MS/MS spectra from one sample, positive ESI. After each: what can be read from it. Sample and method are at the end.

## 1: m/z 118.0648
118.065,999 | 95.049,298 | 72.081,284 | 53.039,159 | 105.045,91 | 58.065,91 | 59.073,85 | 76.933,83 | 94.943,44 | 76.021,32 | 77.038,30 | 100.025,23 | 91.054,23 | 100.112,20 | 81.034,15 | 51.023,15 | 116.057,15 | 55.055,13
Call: Ion formula C8H8N+; adduct and structure open. Retention 8.9 min.

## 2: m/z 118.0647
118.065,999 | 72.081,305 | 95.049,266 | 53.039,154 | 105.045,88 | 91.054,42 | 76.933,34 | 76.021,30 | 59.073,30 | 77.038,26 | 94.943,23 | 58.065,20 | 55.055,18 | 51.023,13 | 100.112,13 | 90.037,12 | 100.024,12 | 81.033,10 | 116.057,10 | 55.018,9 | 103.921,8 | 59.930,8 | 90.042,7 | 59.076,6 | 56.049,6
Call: Ion formula C8H8N+; adduct and structure open. Retention 9.0 min.

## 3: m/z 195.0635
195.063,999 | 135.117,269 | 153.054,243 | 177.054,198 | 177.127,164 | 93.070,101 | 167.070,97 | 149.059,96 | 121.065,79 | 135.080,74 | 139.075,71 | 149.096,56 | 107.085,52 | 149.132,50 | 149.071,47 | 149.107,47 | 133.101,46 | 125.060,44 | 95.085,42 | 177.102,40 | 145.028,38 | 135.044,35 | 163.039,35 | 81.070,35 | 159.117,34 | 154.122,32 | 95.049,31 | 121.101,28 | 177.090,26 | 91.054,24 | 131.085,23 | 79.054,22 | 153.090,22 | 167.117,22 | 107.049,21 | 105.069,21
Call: Precursor loses H2O to 177.054, CH4O to 163.039, CH2O2 to 149.059. Low-mass fragments fit 153.054 C8H9O3+, 139.075 C8H11O2+, 135.080 C9H11O+, 125.060 C7H9O2+, 121.065 C8H9O+, 107.085 C8H11+, 107.049 C7H7O+, 105.069 C8H9+, 95.085 C7H11+, 95.049 C6H7O+, 93.070 C7H9+, 91.054 C7H7+, 81.070 C6H9+, 79.054 C6H7+. Retention 8.9 min.

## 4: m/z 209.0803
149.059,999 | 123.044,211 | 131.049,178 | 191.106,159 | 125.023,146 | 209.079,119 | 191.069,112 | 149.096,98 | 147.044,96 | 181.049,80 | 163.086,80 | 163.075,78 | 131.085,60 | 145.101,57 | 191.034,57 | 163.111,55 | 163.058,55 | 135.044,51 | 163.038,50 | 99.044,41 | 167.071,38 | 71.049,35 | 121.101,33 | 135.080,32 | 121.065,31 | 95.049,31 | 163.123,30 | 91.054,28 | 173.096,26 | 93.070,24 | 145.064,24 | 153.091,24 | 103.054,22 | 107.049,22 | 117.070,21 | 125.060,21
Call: Ion formula C11H13O4+; adduct and structure open. This scan alone may not settle the call. Estimated probability 0.98. Retention 9.0 min.
Peak formulas, by exact mass: 99.044 C5H7O2+; 123.044 C7H7O2+; 125.023 C6H5O3+; 131.049 C9H7O+; 131.085 C10H11+; 135.044 C8H7O2+; 147.044 C9H7O2+; 149.059 C9H9O2+; 163.038 C9H7O3+; 163.075 C10H11O2+; 181.049 C9H9O4+; 209.079 precursor

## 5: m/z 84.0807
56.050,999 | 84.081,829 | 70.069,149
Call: Ion C5H10N+, likely [M+H]+ of C5H9N; structure open. This scan alone may not settle the call. Estimated probability 0.82. Retention 8.9 min.
Peak formulas, by exact mass: 56.050 C3H6N+; 84.081 precursor

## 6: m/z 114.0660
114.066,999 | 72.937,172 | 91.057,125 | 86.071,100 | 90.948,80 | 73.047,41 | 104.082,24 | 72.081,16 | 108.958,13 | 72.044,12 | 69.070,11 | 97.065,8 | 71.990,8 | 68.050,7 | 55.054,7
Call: Ion formula probably C4H8N3O+. This spectrum alone may not be enough to confirm it. Retention 8.9 min.

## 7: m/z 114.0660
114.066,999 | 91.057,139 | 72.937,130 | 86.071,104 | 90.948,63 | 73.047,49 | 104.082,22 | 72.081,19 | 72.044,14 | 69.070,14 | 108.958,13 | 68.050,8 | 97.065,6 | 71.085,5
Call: Ion formula probably C4H8N3O+. This spectrum alone may not be enough to confirm it. Retention 9.1 min.

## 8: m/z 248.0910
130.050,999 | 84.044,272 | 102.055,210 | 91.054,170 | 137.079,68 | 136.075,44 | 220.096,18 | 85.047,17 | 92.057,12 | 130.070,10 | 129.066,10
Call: [M+H-H2O]+ of C13H15NO5; a weak lead is N-Phenylacetylglutamic acid, O=C(O)CCC(NC(=O)Cc1ccccc1)C(=O)O or something close to it. Estimated probability 0.62. Retention 9.2 min.
Peak formulas, by exact mass: 84.044 C4H6NO+; 91.054 C7H7+; 102.055 C4H8NO2+; 130.050 C5H8NO3+; 136.075 C8H10NO+
Candidates for C13H15NO5 [M+H-H2O]+, with the chance of each: N-Phenylacetylglutamic acid, O=C(O)CCC(NC(=O)Cc1ccccc1)C(=O)O 0.44; none of these 0.56

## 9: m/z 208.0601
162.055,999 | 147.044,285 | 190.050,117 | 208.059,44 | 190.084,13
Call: Ion C10H10NO4+, likely [M+H]+ of C10H9NO4; structure open. Estimated probability 0.70. Retention 8.9 min.
Peak formulas, by exact mass: 147.044 C9H7O2+; 162.055 C9H8NO2+; 190.050 C10H8NO3+; 208.059 precursor
Candidates for C10H9NO4 [M+H]+, with the chance of each: 6,8-dihydroxy-3,4-dihydroisoquinoline-3-carboxylic acid, O=C(O)C1Cc2cc(O)cc(O)c2C=N1 0.08; NC1(C(=O)O)c2cccc(c2)C1C(=O)O 0.05; 2-methyl-5,6-dioxo-1,3-dihydroindole-2-carboxylic acid, CC1(C(=O)O)CC2=CC(=O)C(=O)C=C2N1 0.04; none of these 0.83

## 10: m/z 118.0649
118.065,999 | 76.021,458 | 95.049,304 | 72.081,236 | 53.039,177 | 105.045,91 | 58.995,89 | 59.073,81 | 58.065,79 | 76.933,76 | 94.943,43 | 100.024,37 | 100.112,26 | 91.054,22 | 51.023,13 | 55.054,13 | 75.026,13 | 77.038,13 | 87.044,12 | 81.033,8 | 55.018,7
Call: Ion formula C8H8N+; adduct and structure open. Retention 8.8 min.

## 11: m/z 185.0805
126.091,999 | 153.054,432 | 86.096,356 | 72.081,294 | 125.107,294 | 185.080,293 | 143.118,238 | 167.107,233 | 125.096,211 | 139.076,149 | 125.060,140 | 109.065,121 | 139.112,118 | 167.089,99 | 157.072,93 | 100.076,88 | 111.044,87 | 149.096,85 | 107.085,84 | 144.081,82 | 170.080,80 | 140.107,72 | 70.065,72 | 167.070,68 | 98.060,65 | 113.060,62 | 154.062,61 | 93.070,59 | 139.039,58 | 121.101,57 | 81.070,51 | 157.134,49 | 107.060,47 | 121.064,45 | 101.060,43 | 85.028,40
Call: Precursor loses CH4O to 153.054, CH2O2 to 139.076, C2H4O2 to 125.060. Low-mass fragments fit 153.054 C8H9O3+, 139.076 C8H11O2+, 139.039 C7H7O3+, 125.096 C8H13O+, 125.060 C7H9O2+, 113.060 C6H9O2+, 111.044 C6H7O2+, 109.065 C7H9O+, 107.085 C8H11+, 93.070 C7H9+, 81.070 C6H9+. Retention 8.9 min.

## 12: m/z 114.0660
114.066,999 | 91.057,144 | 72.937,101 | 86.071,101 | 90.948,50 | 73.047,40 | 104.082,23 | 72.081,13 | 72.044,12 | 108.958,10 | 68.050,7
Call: Ion formula probably C4H8N3O+. This spectrum alone may not be enough to confirm it. Retention 9.0 min.

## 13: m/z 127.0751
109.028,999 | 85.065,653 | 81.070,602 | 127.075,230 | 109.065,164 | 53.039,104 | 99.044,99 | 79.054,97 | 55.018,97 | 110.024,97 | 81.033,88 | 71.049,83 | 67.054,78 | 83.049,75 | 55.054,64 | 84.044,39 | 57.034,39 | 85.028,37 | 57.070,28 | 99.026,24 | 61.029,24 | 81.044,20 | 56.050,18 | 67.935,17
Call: Ion formula C7H11O2+; adduct and structure open. Estimated probability 1.00. Retention 9.1 min.
Peak formulas, by exact mass: 53.039 C4H5+; 55.018 C3H3O+; 55.054 C4H7+; 67.054 C5H7+; 71.049 C4H7O+; 79.054 C6H7+; 81.033 C5H5O+; 81.070 C6H9+; 83.049 C5H7O+; 85.065 C5H9O+; 99.044 C5H7O2+; 109.065 C7H9O+; 127.075 precursor

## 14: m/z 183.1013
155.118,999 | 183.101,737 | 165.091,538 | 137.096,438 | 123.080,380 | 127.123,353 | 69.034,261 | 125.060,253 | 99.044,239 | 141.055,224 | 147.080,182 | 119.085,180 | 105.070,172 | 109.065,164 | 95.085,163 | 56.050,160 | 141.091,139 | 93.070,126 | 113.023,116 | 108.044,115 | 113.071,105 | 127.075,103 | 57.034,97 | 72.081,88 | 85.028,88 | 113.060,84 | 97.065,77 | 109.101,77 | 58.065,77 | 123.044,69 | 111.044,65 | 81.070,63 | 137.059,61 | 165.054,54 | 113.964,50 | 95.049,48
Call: Ion C10H15O3+, likely [M+H]+ of C10H14O3; structure open. Estimated probability 0.84. Retention 9.2 min.
Peak formulas, by exact mass: 57.034 C3H5O+; 69.034 C4H5O+; 81.070 C6H9+; 85.028 C4H5O2+; 93.070 C7H9+; 95.049 C6H7O+; 95.085 C7H11+; 97.065 C6H9O+; 99.044 C5H7O2+; 105.070 C8H9+; 109.065 C7H9O+; 109.101 C8H13+; 111.044 C6H7O2+; 113.023 C5H5O3+; 113.060 C6H9O2+; 119.085 C9H11+; 123.044 C7H7O2+; 123.080 C8H11O+; 125.060 C7H9O2+; 127.075 C7H11O2+; 137.059 C8H9O2+; 137.096 C9H13O+; 141.055 C7H9O3+; 141.091 C8H13O2+; 147.080 C10H11O+; 165.091 C10H13O2+; 183.101 precursor

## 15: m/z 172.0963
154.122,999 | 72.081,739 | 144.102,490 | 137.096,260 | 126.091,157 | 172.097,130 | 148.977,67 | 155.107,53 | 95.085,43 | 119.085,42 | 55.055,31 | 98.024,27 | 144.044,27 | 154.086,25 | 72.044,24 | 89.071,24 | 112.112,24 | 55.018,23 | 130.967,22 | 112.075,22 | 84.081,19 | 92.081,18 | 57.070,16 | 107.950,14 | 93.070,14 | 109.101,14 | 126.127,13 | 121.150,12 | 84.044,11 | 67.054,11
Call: Ion C8H14NO3+, likely [M+H]+ of C8H13NO3; structure open. Estimated probability 0.84. Retention 9.0 min.
Peak formulas, by exact mass: 72.081 C4H10N+; 95.085 C7H11+; 126.091 C7H12NO+; 144.102 C7H14NO2+; 172.097 precursor

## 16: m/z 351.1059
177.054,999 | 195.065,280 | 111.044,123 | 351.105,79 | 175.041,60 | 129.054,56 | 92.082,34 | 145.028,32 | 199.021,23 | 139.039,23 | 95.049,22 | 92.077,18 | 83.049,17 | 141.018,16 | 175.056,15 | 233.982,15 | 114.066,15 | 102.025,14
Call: [M+H-H2O]+ of C17H20O9; a weak lead is 3-O-Feruloylquinic acid, COc1cc(C=CC(=O)OC2CC(O)(C(=O)O)CC(O)C2O)ccc1O or something close to it. Estimated probability 0.63. Retention 9.0 min.
Peak formulas, by exact mass: 111.044 C6H7O2+; 129.054 C6H9O3+; 177.054 C10H9O3+; 195.065 C10H11O4+; 351.105 precursor
Candidates, with the chance of each: 3-O-Feruloylquinic acid, COc1cc(C=CC(=O)OC2CC(O)(C(=O)O)CC(O)C2O)ccc1O as [M+H-H2O]+ 0.47; COc1cc(C=CC(=O)OC2CC(C(=O)O)=CC(O)C2O)ccc1O as [M+H]+ 0.08; 3-Feruloyl-1,5-quinolactone, COc1cc(C=CC(=O)OC2CC3(O)CC(OC3=O)C2O)ccc1O as [M+H]+ 0.07; 4-Feruloylquinic acid, COc1cc(C=CC(=O)OC2C(O)CC(O)(C(=O)O)CC2O)ccc1O as [M+H-H2O]+ 0.05; COc1cc(C=CC(=O)O)ccc1OC(=O)C1=CC(O)C(O)C(O)C1 as [M+H]+ 0.03; none of these 0.30

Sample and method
Sample origin: Homo sapiens
Method: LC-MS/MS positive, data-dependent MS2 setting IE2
Material: urine
Treatment: smokers
Data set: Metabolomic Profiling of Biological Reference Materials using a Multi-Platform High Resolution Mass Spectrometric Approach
Keywords: Metabolomics, Biofluid
Accession: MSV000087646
